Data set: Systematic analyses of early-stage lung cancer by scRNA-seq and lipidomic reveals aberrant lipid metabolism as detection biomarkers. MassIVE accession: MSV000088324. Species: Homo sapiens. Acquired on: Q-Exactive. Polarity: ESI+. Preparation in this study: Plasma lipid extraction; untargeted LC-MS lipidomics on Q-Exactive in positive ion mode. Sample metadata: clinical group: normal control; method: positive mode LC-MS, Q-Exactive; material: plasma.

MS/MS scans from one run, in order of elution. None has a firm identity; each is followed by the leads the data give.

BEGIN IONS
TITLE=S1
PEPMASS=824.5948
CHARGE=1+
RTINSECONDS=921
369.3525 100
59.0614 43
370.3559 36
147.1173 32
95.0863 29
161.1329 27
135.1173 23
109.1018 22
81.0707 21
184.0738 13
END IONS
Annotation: Low-mass fragments fit 109.1018 C8H13+, 95.0863 C7H11+, 81.0707 C6H9+, 59.0614 C2H7N2+.

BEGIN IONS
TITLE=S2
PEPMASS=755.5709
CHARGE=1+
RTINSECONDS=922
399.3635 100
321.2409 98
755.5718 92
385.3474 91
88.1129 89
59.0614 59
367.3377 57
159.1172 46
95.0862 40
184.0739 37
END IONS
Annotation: Low-mass fragments fit 95.0862 C7H11+, 88.1129 C5H14N+, 59.0614 C2H7N2+. Tentative formulas, best first: C42H80N2O7P+ 0.09.

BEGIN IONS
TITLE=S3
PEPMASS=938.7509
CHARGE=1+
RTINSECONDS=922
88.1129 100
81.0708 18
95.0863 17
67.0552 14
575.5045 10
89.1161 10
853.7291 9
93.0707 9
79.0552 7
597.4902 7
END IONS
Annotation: Best ion formula, uncertain: C57H105KNO6+. Another ion of the same compound would help confirm this.
Annotated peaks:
  575.5045 C37H67O4+
  95.0863 C7H11+
  93.0707 C7H9+
  88.1129 C5H14N+
  81.0708 C6H9+
  79.0552 C6H7+
  67.0552 C5H7+

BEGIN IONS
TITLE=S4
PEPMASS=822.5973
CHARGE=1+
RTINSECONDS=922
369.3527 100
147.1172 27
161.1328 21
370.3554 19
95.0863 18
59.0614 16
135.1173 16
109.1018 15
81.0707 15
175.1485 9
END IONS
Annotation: Low-mass fragments fit 109.1018 C8H13+, 95.0863 C7H11+, 81.0707 C6H9+, 59.0614 C2H7N2+.

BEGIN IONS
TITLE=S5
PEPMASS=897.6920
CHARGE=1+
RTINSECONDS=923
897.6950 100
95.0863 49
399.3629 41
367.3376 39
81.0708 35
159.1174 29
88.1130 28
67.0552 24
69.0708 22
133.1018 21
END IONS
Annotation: Low-mass fragments fit 133.1018 C10H13+, 95.0863 C7H11+, 88.1130 C5H14N+, 81.0708 C6H9+, 69.0708 C5H9+, 67.0552 C5H7+.

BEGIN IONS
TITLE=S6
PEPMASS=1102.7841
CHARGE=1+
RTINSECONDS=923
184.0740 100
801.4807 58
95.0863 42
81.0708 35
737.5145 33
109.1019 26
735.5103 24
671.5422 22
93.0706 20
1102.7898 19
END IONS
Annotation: Low-mass fragments fit 109.1019 C8H13+, 95.0863 C7H11+, 93.0706 C7H9+, 81.0708 C6H9+.

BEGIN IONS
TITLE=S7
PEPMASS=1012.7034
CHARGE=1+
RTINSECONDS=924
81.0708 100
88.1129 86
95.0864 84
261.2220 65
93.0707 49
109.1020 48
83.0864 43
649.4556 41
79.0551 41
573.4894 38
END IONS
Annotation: Low-mass fragments fit 109.1020 C8H13+, 95.0864 C7H11+, 93.0707 C7H9+, 88.1129 C5H14N+, 83.0864 C6H11+, 81.0708 C6H9+, 79.0551 C6H7+.

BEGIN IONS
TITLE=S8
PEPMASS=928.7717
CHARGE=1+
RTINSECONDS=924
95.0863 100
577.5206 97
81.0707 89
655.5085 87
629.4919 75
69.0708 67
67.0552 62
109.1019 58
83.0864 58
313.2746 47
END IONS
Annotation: Low-mass fragments fit 109.1019 C8H13+, 95.0863 C7H11+, 83.0864 C6H11+, 81.0707 C6H9+, 69.0708 C5H9+, 67.0552 C5H7+.

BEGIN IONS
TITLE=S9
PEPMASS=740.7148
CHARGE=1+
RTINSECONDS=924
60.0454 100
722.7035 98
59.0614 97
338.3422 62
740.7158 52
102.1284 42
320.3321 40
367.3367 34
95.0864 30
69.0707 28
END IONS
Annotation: Best ion formula, uncertain: C46H94NO5+.
Annotated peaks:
  740.7158 C46H94NO5+ (precursor)
  722.7035 C46H92NO4+ (H2O lost)
  367.3367 C27H43+
  338.3422 C22H44NO+
  320.3321 C22H42N+
  95.0864 C7H11+
  69.0707 C5H9+

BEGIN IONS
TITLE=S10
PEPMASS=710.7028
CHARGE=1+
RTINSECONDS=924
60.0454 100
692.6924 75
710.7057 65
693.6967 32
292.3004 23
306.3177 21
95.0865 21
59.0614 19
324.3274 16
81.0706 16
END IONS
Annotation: Likely the lipid Cer 45:0;O3 (C45H91NO4, [M+H]+).
Annotated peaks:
  710.7057 C45H92NO4+ (precursor)
  692.6924 C45H90NO3+ (H2O lost)
  324.3274 C21H42NO+
  306.3177 C21H40N+
  292.3004 C20H38N+
  95.0865 C7H11+
  81.0706 C6H9+
  60.0454 C2H6NO+

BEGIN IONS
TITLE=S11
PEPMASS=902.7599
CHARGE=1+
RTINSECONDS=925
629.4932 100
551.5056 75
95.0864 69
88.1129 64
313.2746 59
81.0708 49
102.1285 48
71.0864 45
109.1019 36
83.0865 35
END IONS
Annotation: Low-mass fragments fit 109.1019 C8H13+, 102.1285 C6H16N+, 95.0864 C7H11+, 88.1129 C5H14N+, 83.0865 C6H11+, 81.0708 C6H9+, 71.0864 C5H11+.

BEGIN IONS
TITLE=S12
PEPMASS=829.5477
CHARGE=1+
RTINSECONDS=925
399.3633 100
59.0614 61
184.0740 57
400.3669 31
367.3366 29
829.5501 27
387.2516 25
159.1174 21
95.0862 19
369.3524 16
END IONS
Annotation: Low-mass fragments fit 95.0862 C7H11+, 59.0614 C2H7N2+.

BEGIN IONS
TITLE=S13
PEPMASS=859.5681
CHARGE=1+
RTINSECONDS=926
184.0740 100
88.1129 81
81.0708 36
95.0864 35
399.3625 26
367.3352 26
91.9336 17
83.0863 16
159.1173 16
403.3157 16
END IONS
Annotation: Low-mass fragments fit 95.0864 C7H11+, 88.1129 C5H14N+, 83.0863 C6H11+, 81.0708 C6H9+.

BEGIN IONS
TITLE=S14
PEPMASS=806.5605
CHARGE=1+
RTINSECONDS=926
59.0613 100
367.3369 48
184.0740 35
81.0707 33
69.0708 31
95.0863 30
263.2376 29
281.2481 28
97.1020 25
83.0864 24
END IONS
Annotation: Low-mass fragments fit 97.1020 C7H13+, 95.0863 C7H11+, 83.0864 C6H11+, 81.0707 C6H9+, 69.0708 C5H9+, 59.0613 C2H7N2+.

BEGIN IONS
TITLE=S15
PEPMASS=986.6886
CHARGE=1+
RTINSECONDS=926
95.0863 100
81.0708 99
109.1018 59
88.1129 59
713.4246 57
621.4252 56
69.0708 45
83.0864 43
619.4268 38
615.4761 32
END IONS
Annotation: Low-mass fragments fit 109.1018 C8H13+, 95.0863 C7H11+, 88.1129 C5H14N+, 83.0864 C6H11+, 81.0708 C6H9+, 69.0708 C5H9+.

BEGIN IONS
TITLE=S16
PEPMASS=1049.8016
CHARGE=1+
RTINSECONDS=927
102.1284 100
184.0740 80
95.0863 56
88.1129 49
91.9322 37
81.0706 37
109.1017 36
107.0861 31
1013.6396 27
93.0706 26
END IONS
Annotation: Low-mass fragments fit 109.1017 C8H13+, 107.0861 C8H11+, 102.1284 C6H16N+, 95.0863 C7H11+, 93.0706 C7H9+, 88.1129 C5H14N+, 81.0706 C6H9+.

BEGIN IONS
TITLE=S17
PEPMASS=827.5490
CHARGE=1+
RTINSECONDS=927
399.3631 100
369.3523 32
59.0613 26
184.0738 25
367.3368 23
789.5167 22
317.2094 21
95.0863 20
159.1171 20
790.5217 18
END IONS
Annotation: Low-mass fragments fit 95.0863 C7H11+, 59.0613 C2H7N2+.

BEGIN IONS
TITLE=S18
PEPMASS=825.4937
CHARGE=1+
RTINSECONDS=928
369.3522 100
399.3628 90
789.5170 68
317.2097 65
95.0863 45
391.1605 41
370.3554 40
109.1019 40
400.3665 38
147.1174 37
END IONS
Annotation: Mass differences fit HCl to 789.5170. Low-mass fragments fit 109.1019 C8H13+, 95.0863 C7H11+.

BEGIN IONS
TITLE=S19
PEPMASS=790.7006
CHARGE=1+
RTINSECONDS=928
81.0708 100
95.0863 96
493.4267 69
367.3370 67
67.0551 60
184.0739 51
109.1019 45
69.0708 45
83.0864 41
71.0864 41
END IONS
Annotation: Low-mass fragments fit 109.1019 C8H13+, 95.0863 C7H11+, 83.0864 C6H11+, 81.0708 C6H9+, 71.0864 C5H11+, 69.0708 C5H9+, 67.0551 C5H7+.

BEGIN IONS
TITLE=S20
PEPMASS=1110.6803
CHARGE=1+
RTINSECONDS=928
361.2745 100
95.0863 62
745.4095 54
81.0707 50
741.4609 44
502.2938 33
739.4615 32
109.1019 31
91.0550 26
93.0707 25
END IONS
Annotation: Low-mass fragments fit 109.1019 C8H13+, 95.0863 C7H11+, 93.0707 C7H9+, 91.0550 C7H7+, 81.0707 C6H9+.

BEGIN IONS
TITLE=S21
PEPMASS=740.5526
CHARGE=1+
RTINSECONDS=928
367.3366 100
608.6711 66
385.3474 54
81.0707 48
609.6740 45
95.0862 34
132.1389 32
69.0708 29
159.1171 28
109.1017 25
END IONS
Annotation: Low-mass fragments fit 132.1389 C7H18NO+, 109.1017 C8H13+, 95.0862 C7H11+, 81.0707 C6H9+, 69.0708 C5H9+.

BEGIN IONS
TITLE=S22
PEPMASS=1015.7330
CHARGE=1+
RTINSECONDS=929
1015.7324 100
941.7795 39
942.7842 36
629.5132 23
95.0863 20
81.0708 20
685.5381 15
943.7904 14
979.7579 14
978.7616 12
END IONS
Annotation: Mass differences fit HCl to 979.7579. Low-mass fragments fit 95.0863 C7H11+, 81.0708 C6H9+.

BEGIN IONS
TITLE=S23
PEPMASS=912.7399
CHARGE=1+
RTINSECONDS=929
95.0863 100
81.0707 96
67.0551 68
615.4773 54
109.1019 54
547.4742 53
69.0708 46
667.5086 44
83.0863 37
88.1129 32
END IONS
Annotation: Low-mass fragments fit 109.1019 C8H13+, 95.0863 C7H11+, 88.1129 C5H14N+, 83.0863 C6H11+, 81.0707 C6H9+, 69.0708 C5H9+, 67.0551 C5H7+.

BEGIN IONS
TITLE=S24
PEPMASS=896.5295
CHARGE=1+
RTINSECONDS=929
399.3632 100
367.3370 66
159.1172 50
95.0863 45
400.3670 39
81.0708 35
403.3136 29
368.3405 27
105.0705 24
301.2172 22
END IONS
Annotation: Low-mass fragments fit 105.0705 C8H9+, 95.0863 C7H11+, 81.0708 C6H9+.

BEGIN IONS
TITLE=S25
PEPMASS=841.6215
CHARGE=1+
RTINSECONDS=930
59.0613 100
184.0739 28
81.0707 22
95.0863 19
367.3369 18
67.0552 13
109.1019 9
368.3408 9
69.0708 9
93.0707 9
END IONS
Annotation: Low-mass fragments fit 109.1019 C8H13+, 95.0863 C7H11+, 93.0707 C7H9+, 81.0707 C6H9+, 69.0708 C5H9+, 67.0552 C5H7+, 59.0613 C2H7N2+.

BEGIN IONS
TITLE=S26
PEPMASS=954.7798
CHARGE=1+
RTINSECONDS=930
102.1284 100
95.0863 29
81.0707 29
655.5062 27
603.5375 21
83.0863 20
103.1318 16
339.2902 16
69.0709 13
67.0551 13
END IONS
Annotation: Low-mass fragments fit 102.1284 C6H16N+, 95.0863 C7H11+, 83.0863 C6H11+, 81.0707 C6H9+, 69.0709 C5H9+, 67.0551 C5H7+.

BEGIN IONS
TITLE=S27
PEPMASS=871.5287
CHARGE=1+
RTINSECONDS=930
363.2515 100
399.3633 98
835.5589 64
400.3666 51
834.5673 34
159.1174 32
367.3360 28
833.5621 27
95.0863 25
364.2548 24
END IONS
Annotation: Mass differences fit HCl to 835.5589. Low-mass fragments fit 95.0863 C7H11+.

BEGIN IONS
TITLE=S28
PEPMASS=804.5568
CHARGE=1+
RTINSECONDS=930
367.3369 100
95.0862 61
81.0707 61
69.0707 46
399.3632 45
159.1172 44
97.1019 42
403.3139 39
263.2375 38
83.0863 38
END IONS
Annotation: Low-mass fragments fit 97.1019 C7H13+, 95.0862 C7H11+, 83.0863 C6H11+, 81.0707 C6H9+, 69.0707 C5H9+.

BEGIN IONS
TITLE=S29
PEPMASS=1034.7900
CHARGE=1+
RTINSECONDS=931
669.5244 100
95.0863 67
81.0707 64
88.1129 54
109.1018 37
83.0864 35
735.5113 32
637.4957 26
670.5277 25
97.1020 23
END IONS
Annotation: Low-mass fragments fit 109.1018 C8H13+, 97.1020 C7H13+, 95.0863 C7H11+, 88.1129 C5H14N+, 83.0864 C6H11+, 81.0707 C6H9+.

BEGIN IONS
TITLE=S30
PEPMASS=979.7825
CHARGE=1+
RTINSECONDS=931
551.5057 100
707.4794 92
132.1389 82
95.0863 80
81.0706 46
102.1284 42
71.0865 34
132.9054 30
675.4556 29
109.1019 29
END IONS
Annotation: Low-mass fragments fit 132.1389 C7H18NO+, 109.1019 C8H13+, 102.1284 C6H16N+, 95.0863 C7H11+, 81.0706 C6H9+, 71.0865 C5H11+.

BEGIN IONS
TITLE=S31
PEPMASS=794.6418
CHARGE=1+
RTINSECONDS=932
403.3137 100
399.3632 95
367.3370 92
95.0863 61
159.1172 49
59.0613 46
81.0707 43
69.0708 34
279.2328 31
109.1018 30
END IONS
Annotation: Low-mass fragments fit 109.1018 C8H13+, 95.0863 C7H11+, 81.0707 C6H9+, 69.0708 C5H9+, 59.0613 C2H7N2+.

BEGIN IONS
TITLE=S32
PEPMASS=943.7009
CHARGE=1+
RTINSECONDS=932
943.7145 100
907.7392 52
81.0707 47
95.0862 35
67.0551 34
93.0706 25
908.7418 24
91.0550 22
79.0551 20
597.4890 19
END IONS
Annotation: Best ion formula, uncertain: C58H96NaO8+. Another ion of the same compound would help confirm this.
Annotated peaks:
  943.7145 C58H96NaO8+ (precursor)
  95.0862 C7H11+
  93.0706 C7H9+
  91.0550 C7H7+
  81.0707 C6H9+
  79.0551 C6H7+
  67.0551 C5H7+

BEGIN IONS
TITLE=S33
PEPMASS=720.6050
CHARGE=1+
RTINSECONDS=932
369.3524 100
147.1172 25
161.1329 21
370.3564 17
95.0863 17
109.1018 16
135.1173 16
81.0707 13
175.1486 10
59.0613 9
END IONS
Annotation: Low-mass fragments fit 109.1018 C8H13+, 95.0863 C7H11+, 81.0707 C6H9+, 59.0613 C2H7N2+.

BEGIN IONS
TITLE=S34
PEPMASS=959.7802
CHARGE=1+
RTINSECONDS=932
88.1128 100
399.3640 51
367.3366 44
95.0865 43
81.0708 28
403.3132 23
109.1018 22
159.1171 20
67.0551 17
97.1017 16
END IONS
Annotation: Best ion formula, uncertain: C61H103N2O6+. Another ion of the same compound would help confirm this.
Annotated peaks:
  403.3132 C28H39N2+
  159.1171 C12H15+
  109.1018 C8H13+
  97.1017 C7H13+
  95.0865 C7H11+
  88.1128 C5H14N+
  81.0708 C6H9+
  67.0551 C5H7+
